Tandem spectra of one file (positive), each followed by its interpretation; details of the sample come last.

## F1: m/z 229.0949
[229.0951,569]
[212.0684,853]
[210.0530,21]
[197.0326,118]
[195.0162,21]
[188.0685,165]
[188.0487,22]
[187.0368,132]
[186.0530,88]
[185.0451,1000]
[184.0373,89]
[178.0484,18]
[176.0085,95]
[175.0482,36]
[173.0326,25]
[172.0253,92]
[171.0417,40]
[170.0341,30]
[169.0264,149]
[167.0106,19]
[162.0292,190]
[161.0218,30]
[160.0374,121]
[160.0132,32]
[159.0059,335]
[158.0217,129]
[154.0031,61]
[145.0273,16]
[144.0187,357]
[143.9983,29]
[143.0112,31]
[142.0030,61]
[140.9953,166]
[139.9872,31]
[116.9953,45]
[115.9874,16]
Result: Precursor loses NH3 to 212.0684. Observed at 0.3 min.

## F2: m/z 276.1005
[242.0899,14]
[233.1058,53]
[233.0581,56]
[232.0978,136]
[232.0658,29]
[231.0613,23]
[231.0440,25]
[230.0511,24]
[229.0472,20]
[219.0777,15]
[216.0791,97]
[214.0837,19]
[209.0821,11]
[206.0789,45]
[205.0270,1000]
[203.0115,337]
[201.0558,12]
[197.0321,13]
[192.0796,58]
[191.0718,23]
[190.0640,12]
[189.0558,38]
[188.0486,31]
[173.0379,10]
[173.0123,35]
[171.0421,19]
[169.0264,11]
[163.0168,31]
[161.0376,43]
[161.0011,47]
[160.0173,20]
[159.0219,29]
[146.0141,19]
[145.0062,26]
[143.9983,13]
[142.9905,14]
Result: Tentative formulas, best first: C18H14NO2+ 0.86. If right, neutral C18H13NO2, [M+H]+. Observed at 0.4 min.

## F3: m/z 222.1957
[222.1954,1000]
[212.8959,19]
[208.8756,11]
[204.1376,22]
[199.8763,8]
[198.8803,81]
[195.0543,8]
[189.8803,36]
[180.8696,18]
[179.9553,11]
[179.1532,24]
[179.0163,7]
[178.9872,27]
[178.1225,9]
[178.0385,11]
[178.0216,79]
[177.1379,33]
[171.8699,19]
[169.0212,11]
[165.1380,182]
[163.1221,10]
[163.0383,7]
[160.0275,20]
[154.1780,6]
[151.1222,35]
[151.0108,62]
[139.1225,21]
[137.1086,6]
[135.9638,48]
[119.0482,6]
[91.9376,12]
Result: Precursor loses C2H7N to 177.1379. By mass alone: 165.1380 C10H17N2+, 163.1221 C10H15N2+, 151.1222 C9H15N2+, 139.1225 C8H15N2+. Observed at 1.2 min.

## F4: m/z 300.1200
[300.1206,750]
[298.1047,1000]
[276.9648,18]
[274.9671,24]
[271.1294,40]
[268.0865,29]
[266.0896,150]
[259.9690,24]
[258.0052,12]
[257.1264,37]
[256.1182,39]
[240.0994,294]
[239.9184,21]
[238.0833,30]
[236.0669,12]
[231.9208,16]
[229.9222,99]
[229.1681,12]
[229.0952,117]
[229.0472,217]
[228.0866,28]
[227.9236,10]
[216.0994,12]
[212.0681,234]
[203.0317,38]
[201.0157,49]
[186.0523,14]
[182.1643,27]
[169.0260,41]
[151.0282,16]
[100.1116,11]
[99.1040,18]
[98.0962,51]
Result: Precursor loses C2H4O2 to 240.0994. By mass alone: 98.0962 C6H12N+. Tentative formulas, best first: C10H23NO7P+ 0.17. Observed at 1.3 min.

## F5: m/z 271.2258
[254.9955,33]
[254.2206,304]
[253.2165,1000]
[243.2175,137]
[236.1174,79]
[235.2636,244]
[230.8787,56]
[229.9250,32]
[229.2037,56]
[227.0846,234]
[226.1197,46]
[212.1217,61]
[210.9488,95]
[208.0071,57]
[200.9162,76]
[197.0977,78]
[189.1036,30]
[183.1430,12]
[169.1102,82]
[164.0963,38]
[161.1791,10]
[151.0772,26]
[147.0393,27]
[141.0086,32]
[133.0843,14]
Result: Precursor loses H2O to 253.2165. Tentative composition C16H31O3+. Observed at 2.4 min.

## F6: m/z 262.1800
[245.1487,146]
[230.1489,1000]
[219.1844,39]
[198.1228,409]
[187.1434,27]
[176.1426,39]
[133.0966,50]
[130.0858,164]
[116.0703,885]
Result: By mass alone: 130.0858 C6H12NO2+, 116.0703 C5H10NO2+. Observed at 3.3 min.

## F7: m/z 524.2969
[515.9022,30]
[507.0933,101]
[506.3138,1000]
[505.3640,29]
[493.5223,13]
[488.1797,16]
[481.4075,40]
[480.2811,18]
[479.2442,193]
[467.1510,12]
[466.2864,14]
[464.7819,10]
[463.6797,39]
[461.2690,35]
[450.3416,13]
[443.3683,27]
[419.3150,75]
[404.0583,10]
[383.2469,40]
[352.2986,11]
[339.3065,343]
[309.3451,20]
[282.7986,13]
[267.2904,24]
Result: The ion is C24H47NO9P+. This scan alone may not settle the call. Some main peaks are unassigned, so the spectrum may be mixed. Observed at 7.1 min.

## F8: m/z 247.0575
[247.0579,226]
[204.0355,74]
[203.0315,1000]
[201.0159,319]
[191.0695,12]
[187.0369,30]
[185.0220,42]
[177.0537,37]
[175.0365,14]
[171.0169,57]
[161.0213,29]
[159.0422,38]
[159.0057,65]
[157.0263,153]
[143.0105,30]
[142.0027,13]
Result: Precursor loses C2H6O to 201.0159. Tentative formulas, best first: C7H12N4O4P+ 0.56. If right, neutral C7H11N4O4P, [M+H]+. Under C7H12N4O4P+: main product ions: 203.0315 C5H8N4O3P+, 201.0159 C5H6N4O3P+. Observed at 8.0 min.

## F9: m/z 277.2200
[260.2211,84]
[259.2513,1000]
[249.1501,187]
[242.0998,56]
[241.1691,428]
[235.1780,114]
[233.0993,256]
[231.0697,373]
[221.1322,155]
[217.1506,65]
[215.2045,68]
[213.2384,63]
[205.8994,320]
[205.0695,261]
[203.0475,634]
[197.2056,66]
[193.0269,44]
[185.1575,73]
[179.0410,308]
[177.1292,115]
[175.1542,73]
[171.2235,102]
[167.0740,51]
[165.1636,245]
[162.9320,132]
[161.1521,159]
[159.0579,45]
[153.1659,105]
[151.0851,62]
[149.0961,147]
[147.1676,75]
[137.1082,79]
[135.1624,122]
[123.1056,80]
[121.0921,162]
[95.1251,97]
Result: By mass alone: 161.1521 C9H21O2+. Observed at 8.1 min.

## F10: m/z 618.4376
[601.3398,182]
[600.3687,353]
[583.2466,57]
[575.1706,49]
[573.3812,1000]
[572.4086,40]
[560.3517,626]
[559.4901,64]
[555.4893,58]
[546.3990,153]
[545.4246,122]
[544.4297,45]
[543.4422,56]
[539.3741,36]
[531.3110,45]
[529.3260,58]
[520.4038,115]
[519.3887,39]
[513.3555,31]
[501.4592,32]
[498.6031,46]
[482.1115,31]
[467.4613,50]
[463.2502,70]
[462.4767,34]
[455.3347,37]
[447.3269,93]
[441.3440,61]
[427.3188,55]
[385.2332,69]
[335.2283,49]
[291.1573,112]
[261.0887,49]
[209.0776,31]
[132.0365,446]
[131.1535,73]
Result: Precursor loses C2H7N to 573.3812. By mass alone: 131.1535 C7H19N2+. Observed at 9.0 min.

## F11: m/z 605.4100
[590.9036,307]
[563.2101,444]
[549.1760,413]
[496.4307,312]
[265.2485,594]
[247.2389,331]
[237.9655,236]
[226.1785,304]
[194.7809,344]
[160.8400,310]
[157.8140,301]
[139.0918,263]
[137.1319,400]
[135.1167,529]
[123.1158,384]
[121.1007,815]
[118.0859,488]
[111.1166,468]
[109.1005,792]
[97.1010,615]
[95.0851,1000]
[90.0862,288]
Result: By mass alone: 137.1319 C10H17+, 135.1167 C10H15+, 121.1007 C9H13+, 118.0859 C5H12NO2+, 111.1166 C8H15+, 109.1005 C8H13+, 97.1010 C7H13+, 95.0851 C7H11+. Tentative formulas, best first: C32H58N2NaO7+ 0.10. Observed at 10.7 min.

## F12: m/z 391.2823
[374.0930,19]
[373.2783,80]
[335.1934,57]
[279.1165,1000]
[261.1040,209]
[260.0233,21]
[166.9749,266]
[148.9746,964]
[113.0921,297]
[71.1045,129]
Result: Tentative composition C24H39O4+. Some main peaks are unassigned, so the spectrum may be mixed. Observed at 12.2 min.

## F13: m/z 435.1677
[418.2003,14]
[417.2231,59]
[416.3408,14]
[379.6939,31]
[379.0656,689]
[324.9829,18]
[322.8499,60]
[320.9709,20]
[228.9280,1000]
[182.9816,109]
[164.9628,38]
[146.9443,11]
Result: Tentative composition C19H33O7P2+. This scan alone may not settle the call. Some main peaks are unassigned, so the spectrum may be mixed. Observed at 16.5 min.

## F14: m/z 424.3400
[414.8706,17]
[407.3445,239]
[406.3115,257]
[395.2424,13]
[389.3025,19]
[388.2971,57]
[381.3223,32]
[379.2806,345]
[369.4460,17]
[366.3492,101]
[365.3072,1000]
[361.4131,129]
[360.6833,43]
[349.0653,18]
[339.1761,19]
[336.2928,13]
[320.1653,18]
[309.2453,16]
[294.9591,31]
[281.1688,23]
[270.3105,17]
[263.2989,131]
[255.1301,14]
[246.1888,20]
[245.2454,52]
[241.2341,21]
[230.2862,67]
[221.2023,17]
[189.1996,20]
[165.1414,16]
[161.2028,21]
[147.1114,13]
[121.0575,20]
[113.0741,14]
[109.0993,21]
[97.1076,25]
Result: Tentative composition C25H46NO4+. Observed at 17.1 min.

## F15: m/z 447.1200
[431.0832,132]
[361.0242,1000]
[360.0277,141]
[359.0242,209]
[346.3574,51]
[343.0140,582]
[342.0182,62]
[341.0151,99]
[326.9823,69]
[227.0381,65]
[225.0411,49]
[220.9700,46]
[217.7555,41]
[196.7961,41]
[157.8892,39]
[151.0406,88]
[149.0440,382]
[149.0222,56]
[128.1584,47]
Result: Tentative formulas, best first: C21H23N2O7S+ 0.38. Observed at 17.8 min.

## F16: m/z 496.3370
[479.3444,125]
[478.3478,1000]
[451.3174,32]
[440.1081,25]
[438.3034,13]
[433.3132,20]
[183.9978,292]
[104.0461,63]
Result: The ion is C24H51NO7P+. This scan alone may not settle the call. Some main peaks are unassigned, so the spectrum may be mixed. Observed at 18.4 min.

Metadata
Species: Mus musculus
Acquired on: LTQ Orbitrap Velos
Run details: time: 1 days; method: lipidomics LC-MS/MS positive mode, LTQ Orbitrap Velos; material: lung
Dataset: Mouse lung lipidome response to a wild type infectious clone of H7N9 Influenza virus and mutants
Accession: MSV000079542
